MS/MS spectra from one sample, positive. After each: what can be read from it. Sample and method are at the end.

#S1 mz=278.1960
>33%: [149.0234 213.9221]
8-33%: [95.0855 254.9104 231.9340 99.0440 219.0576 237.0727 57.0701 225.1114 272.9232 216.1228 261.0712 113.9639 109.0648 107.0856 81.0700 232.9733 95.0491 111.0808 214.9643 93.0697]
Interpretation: Ion formula probably C13H28NO5+. This ion alone may not settle the call. Eluted at 1.0 min.

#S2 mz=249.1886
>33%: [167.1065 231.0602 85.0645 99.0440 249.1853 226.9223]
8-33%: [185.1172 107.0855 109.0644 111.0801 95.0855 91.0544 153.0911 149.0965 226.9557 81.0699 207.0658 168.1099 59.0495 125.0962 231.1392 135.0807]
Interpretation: Small ions: 59.0495 C3H7O+. Eluted at 1.3 min.

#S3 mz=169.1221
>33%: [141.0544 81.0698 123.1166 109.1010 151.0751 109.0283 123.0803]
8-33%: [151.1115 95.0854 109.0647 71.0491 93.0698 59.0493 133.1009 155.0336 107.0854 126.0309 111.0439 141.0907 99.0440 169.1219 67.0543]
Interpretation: Likely formula C10H16O2 ([M+H]+, ion C10H17O2+). (p = 0.92). Eluted at 2.8 min.
Peak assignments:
  169.1219 = precursor
  151.1115 = C10H15O+
  141.0907 = C8H13O2+
  133.1009 = C10H13+
  123.1166 = C9H15+
  123.0803 = C8H11O+
  111.0439 = C6H7O2+
  109.1010 = C8H13+
  109.0647 = C7H9O+
  107.0854 = C8H11+
  99.0440 = C5H7O2+
  95.0854 = C7H11+
  93.0698 = C7H9+
  81.0698 = C6H9+
  71.0491 = C4H7O+
  67.0543 = C5H7+
  59.0493 = C3H7O+

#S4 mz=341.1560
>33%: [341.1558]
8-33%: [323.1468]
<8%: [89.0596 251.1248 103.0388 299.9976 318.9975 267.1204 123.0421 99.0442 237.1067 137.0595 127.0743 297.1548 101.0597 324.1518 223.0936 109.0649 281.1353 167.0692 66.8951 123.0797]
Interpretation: Ion formula probably C15H26NaO7+. A better scan would help confirm this. (p = 0.77). Eluted at 1.9 min.
Peak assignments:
  341.1558 = precursor
  323.1468 = C15H24NaO6+
  281.1353 = C13H22NaO5+
  267.1204 = C12H20NaO5+
  251.1248 = C12H20NaO4+
  223.0936 = C10H16NaO4+
  167.0692 = C9H11O3+
  137.0595 = C8H9O2+
  127.0743 = C7H11O2+
  123.0797 = C8H11O+
  123.0421 = C5H8NaO2+
  109.0649 = C7H9O+
  103.0388 = C4H7O3+
  101.0597 = C5H9O2+
  99.0442 = C5H7O2+
  89.0596 = C4H9O2+

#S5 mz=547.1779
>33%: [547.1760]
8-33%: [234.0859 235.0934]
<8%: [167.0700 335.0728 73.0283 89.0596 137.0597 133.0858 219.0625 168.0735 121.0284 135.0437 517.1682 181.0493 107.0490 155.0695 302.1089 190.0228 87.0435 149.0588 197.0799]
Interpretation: Ion formula probably C25H32NaO12+. (p = 0.51). Eluted at 3.4 min.
Peak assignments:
  547.1760 = precursor
  517.1682 = C24H30NaO11+
  335.0728 = C14H16NaO8+
  235.0934 = C11H16NaO4+
  234.0859 = C11H15NaO4+•
  219.0625 = C10H12NaO4+
  197.0799 = C10H13O4+
  181.0493 = C9H9O4+
  167.0700 = C9H11O3+
  155.0695 = C8H11O3+
  149.0588 = C9H9O2+
  137.0597 = C8H9O2+
  135.0437 = C8H7O2+
  133.0858 = C6H13O3+
  121.0284 = C7H5O2+
  107.0490 = C7H7O+
  89.0596 = C4H9O2+
  87.0435 = C4H7O2+
  73.0283 = C3H5O2+

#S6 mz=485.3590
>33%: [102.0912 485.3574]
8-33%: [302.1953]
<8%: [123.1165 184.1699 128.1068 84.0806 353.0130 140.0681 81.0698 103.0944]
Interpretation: Likely CC1(C)CC(OC(=O)CCC(=O)OC2CC(C)(C)N(CCO)C(C)(C)C2)CC(C)(C)N1CCO (C26H48N2O6, [M+H]+). (p = 0.72). Eluted at 1.4 min.
Ranked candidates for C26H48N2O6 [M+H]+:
  CC1(C)CC(OC(=O)CCC(=O)OC2CC(C)(C)N(CCO)C(C)(C)C2)CC(C)(C)N1CCO, p=72%
  CCON1C(C)(C)CC(OC(=O)CCC(=O)OC2CC(C)(C)N(OCC)C(C)(C)C2)CC1(C)C, p=4%
  not listed, p=24%
Peak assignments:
  485.3574 = precursor
  302.1953 = C15H28NO5+ (piece *OC(=O)CCC(=O)OC1CC(C)(C)N(CCO)C(C)(C)C1)
  184.1699 = C11H22NO+ (piece *C1CC(C)(C)N(CCO)C(C)(C)C1)
  128.1068 = C7H14NO+
  123.1165 = C9H15+
  102.0912 = C5H12NO+
  84.0806 = C5H10N+ tetrahydropyridinium (piperidine type)

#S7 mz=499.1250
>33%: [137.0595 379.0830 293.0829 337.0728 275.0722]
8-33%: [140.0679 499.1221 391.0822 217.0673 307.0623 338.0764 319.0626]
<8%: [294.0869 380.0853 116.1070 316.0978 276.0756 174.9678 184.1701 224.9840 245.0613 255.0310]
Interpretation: Neutral losses: C6H10O5 to 337.0728. Small ions: 116.1070 C6H14NO+. Eluted at 1.5 min.

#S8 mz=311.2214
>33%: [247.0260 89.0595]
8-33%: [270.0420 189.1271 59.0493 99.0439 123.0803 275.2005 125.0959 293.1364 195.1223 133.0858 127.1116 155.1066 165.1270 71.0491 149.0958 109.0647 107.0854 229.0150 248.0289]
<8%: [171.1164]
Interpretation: Ion formula probably C18H31O4+. This spectrum alone may not be enough to confirm it. (p = 0.63). Eluted at 2.9 min.
Peak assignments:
  275.2005 = C18H27O2+
  171.1164 = C13H15+
  165.1270 = C11H17O+
  155.1066 = C9H15O2+
  149.0958 = C10H13O+
  127.1116 = C8H15O+
  125.0959 = C8H13O+
  123.0803 = C8H11O+
  109.0647 = C7H9O+
  107.0854 = C8H11+
  99.0439 = C5H7O2+
  71.0491 = C4H7O+
  59.0493 = C3H7O+

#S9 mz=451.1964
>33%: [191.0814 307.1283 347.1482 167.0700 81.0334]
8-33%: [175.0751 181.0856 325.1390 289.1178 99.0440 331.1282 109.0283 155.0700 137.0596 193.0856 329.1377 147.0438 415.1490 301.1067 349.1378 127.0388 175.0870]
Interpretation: Likely formula C23H30O9 ([M+H]+, ion C23H31O9+). A better scan would help confirm this. (p = 0.83). Eluted at 3.2 min.
Peak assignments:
  347.1482 = C19H23O6+
  329.1377 = C19H21O5+
  301.1067 = C17H17O5+
  181.0856 = C10H13O3+
  175.0751 = C11H11O2+
  167.0700 = C9H11O3+
  155.0700 = C8H11O3+
  147.0438 = C9H7O2+
  137.0596 = C8H9O2+
  127.0388 = C6H7O3+
  109.0283 = C6H5O2+
  99.0440 = C5H7O2+
  81.0334 = C5H5O+

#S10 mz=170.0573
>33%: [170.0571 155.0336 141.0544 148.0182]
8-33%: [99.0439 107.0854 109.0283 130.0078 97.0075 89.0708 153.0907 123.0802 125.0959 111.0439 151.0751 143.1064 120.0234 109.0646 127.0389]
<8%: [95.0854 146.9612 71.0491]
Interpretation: Ion formula probably C6H13KNO2+. This ion alone may not settle the call. Eluted at 2.3 min.

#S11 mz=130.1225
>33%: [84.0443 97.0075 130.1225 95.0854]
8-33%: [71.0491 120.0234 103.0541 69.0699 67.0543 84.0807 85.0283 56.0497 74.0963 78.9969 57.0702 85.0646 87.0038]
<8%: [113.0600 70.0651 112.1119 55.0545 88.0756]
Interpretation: The ion is C7H16NO+. Eluted at 1.1 min.

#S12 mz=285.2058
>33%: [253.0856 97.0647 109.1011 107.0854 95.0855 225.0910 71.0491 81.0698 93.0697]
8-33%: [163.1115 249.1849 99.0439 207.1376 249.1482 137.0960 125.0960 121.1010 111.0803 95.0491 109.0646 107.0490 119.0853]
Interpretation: The ion is C16H29O4+. (p = 0.93). Eluted at 4.0 min.
Peak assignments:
  249.1849 = C16H25O2+
  207.1376 = C13H19O2+
  137.0960 = C9H13O+
  125.0960 = C8H13O+
  121.1010 = C9H13+
  119.0853 = C9H11+
  111.0803 = C7H11O+
  109.1011 = C8H13+
  109.0646 = C7H9O+
  107.0854 = C8H11+
  107.0490 = C7H7O+
  99.0439 = C5H7O2+
  97.0647 = C6H9O+
  95.0855 = C7H11+
  95.0491 = C6H7O+
  93.0697 = C7H9+
  81.0698 = C6H9+
  71.0491 = C4H7O+

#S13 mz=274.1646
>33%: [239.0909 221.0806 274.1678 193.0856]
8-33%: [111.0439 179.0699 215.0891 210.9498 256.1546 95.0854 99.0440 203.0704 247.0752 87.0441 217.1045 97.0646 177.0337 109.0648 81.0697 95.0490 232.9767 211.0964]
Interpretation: Ion formula probably C13H24NO5+. A better scan would help confirm this. Eluted at 1.1 min.

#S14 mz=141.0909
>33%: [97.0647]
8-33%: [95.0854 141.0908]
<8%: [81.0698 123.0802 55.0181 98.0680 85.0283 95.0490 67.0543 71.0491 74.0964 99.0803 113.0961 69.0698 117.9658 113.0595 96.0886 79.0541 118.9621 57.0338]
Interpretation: The ion is C8H13O2+. A better scan would help confirm this. (p = 0.97). Eluted at 3.0 min.
Peak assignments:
  141.0908 = precursor
  123.0802 = C8H11O+
  97.0647 = C6H9O+
  95.0854 = C7H11+
  81.0698 = C6H9+
  55.0181 = C3H3O+

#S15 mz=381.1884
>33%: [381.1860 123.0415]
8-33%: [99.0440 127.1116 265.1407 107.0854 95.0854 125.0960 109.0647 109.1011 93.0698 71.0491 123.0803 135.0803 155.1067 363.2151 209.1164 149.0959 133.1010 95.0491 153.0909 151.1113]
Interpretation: Ion formula probably C18H30NaO7+. This ion alone may not settle the call. (p = 0.76). Eluted at 4.5 min.
Peak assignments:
  381.1860 = precursor
  265.1407 = C13H22NaO4+
  209.1164 = C12H17O3+
  155.1067 = C9H15O2+
  153.0909 = C9H13O2+
  151.1113 = C10H15O+
  149.0959 = C10H13O+
  135.0803 = C9H11O+
  133.1010 = C10H13+
  127.1116 = C8H15O+
  125.0960 = C8H13O+
  123.0803 = C8H11O+
  123.0415 = C5H8NaO2+
  109.1011 = C8H13+
  109.0647 = C7H9O+
  107.0854 = C8H11+
  99.0440 = C5H7O2+
  95.0854 = C7H11+
  95.0491 = C6H7O+
  93.0698 = C7H9+
  71.0491 = C4H7O+

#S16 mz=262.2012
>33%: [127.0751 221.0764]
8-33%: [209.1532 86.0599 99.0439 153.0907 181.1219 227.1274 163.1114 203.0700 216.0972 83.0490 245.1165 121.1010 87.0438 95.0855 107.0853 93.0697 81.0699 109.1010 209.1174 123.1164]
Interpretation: Ion formula probably C13H28NO4+. (p = 0.67). Eluted at 2.9 min.
Peak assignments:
  209.1532 = C13H21O2+
  181.1219 = C11H17O2+
  163.1114 = C11H15O+
  127.0751 = C7H11O2+
  123.1164 = C9H15+
  121.1010 = C9H13+
  109.1010 = C8H13+
  107.0853 = C8H11+
  99.0439 = C5H7O2+
  95.0855 = C7H11+
  93.0697 = C7H9+
  87.0438 = C4H7O2+
  83.0490 = C5H7O+
  81.0699 = C6H9+

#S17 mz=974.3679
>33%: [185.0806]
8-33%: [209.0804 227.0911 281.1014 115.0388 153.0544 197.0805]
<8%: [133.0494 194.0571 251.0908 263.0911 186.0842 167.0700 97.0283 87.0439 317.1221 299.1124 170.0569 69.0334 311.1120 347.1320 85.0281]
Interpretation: Ion formula probably C40H64NO26+. (p = 0.67). Eluted at 2.3 min.
Peak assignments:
  281.1014 = C14H17O6+
  263.0911 = C14H15O5+
  251.0908 = C13H15O5+
  227.0911 = C11H15O5+
  209.0804 = C11H13O4+
  197.0805 = C10H13O4+
  185.0806 = C9H13O4+
  167.0700 = C9H11O3+
  153.0544 = C8H9O3+
  133.0494 = C5H9O4+
  115.0388 = C5H7O3+
  97.0283 = C5H5O2+
  87.0439 = C4H7O2+

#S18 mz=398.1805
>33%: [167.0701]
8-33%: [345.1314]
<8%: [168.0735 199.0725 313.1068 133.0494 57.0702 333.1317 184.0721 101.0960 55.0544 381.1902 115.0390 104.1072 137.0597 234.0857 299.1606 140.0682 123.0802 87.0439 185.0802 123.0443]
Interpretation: Likely formula C19H24O8 ([M+NH4]+, ion C19H28NO8+). (p = 0.88). Eluted at 2.0 min.
Ranked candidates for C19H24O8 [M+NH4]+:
  1,2-bis(4-hydroxy-3,5-dimethoxyphenyl)propane-1,3-diol, COc1cc(C(O)C(CO)c2cc(OC)c(O)c(OC)c2)cc(OC)c1O, p=15%
  COc1cc(CO)ccc1OC(CO)C(O)c1cc(OC)c(O)c(OC)c1, p=4%
  not listed, p=81%
Peak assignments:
  313.1068 = C18H17O5+
  167.0701 = C9H11O3+

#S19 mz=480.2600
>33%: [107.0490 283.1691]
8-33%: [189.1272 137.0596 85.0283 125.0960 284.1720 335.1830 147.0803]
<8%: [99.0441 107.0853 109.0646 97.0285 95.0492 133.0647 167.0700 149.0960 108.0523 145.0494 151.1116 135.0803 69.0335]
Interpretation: Likely OCC1OC(OC(CCCCc2ccc(O)cc2)CCc2ccc(O)cc2)C(O)C(O)C1O or a close isomer (C25H34O8, [M+NH4]+). (p = 0.76). Eluted at 4.1 min.
Ranked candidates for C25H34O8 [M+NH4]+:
  OCC1OC(OC(CCCCc2ccc(O)cc2)CCc2ccc(O)cc2)C(O)C(O)C1O, p=76%
  OCC1OC(Oc2ccc(CCCCC(O)CCc3ccc(O)cc3)cc2)C(O)C(O)C1O, p=7%
  not listed, p=17%
Peak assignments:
  283.1691 = C19H23O2+
  189.1272 = C13H17O+
  167.0700 = C9H11O3+
  151.1116 = C10H15O+
  149.0960 = C10H13O+
  147.0803 = C10H11O+
  145.0494 = C6H9O4+
  137.0596 = C8H9O2+
  135.0803 = C9H11O+
  133.0647 = C9H9O+
  125.0960 = C8H13O+
  109.0646 = C7H9O+
  107.0853 = C8H11+
  107.0490 = C7H7O+
  99.0441 = C5H7O2+
  97.0285 = C5H5O2+
  95.0492 = C6H7O+
  85.0283 = C4H5O2+
  69.0335 = C4H5O+

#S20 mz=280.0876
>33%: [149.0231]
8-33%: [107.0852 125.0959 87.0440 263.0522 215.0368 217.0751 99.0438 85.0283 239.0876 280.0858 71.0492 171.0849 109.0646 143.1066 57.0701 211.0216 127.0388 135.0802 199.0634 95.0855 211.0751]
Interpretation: Small ions: 71.0492 C4H7O+, 57.0701 C4H9+. Eluted at 0.9 min.

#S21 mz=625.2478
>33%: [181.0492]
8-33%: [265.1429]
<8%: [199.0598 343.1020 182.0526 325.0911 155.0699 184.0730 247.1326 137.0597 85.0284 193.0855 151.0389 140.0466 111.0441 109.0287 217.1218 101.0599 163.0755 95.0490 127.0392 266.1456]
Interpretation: [M+H]+ of C30H40O14; a weak lead is COc1cc(C(=O)OCC2OC(OC3CC4(C)COC(C)(C3)C4(O)C=CC(C)=CC(=O)O)C(O)C(O)C2O)cc(OC)c1O or something close to it. (p = 0.64). Eluted at 3.8 min.
Ranked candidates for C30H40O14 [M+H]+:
  COc1cc(C(=O)OCC2OC(OC3CC4(C)COC(C)(C3)C4(O)C=CC(C)=CC(=O)O)C(O)C(O)C2O)cc(OC)c1O, p=64%
  not listed, p=36%
Peak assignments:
  343.1020 = C15H19O9+
  265.1429 = C15H21O4+
  199.0598 = C9H11O5+
  181.0492 = C9H9O4+

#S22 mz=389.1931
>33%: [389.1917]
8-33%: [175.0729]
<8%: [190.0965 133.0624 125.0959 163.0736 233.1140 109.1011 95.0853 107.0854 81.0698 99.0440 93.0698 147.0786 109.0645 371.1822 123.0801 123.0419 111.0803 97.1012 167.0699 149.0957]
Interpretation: Ion formula probably C20H30NaO6+. (p = 0.56). Eluted at 4.8 min.
Peak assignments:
  389.1917 = precursor
  371.1822 = C20H28NaO5+
  233.1140 = C12H18NaO3+
  175.0729 = C9H12NaO2+
  167.0699 = C9H11O3+
  163.0736 = C8H12NaO2+
  149.0957 = C10H13O+
  147.0786 = C8H12NaO+
  133.0624 = C7H10NaO+
  125.0959 = C8H13O+
  123.0801 = C8H11O+
  123.0419 = C5H8NaO2+
  111.0803 = C7H11O+
  109.1011 = C8H13+
  109.0645 = C7H9O+
  107.0854 = C8H11+
  99.0440 = C5H7O2+
  97.1012 = C7H13+
  95.0853 = C7H11+
  93.0698 = C7H9+
  81.0698 = C6H9+

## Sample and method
Source given for the study: built environment
Acquired on: Q Exactive
Run details: material: cloth surface swab; surface location: elevatorFloor; setting: teaching building; method: C18 positive ESI Q Exactive Plus; extract: 50% ethanol
Data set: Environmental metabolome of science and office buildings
